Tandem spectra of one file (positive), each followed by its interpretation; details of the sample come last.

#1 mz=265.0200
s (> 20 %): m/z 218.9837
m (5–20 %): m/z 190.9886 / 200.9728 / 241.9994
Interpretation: Reads as inorganic or metal-containing ion. Retention 34 s.

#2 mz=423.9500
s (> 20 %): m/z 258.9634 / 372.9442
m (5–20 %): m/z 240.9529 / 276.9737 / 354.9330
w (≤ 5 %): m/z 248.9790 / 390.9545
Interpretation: Reads as inorganic or metal-containing ion. Retention 34 s.

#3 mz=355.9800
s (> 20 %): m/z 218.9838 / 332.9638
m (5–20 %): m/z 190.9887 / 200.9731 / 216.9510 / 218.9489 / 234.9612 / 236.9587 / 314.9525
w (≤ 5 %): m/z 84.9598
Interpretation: Reads as inorganic or metal-containing ion. Retention 34 s.

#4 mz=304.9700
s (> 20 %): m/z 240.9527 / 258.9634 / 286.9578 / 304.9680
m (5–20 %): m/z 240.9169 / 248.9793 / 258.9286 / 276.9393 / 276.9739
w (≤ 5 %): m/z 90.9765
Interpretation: Reads as inorganic or metal-containing ion. Retention 34 s.

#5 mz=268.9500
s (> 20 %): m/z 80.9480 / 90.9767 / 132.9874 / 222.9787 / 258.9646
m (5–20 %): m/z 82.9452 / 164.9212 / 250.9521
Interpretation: Reads as inorganic or metal-containing ion. Retention 35 s.

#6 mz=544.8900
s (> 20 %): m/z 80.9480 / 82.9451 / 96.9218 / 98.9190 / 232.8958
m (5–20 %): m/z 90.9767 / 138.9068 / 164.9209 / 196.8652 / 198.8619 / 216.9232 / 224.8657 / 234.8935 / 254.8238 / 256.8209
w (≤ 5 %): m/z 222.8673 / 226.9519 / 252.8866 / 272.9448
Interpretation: Reads as inorganic or metal-containing ion. Retention 36 s.

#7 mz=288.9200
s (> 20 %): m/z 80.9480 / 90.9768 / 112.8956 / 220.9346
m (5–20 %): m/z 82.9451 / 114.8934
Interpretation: Reads as inorganic or metal-containing ion. Retention 36 s.

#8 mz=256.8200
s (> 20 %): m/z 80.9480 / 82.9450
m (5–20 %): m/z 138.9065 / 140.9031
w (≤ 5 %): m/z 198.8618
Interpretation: Reads as inorganic or metal-containing ion. Retention 38 s.

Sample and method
Source given for the study: environmental samples
MS platform: Q Exactive
Material: seawater dissolved organic matter
Extract: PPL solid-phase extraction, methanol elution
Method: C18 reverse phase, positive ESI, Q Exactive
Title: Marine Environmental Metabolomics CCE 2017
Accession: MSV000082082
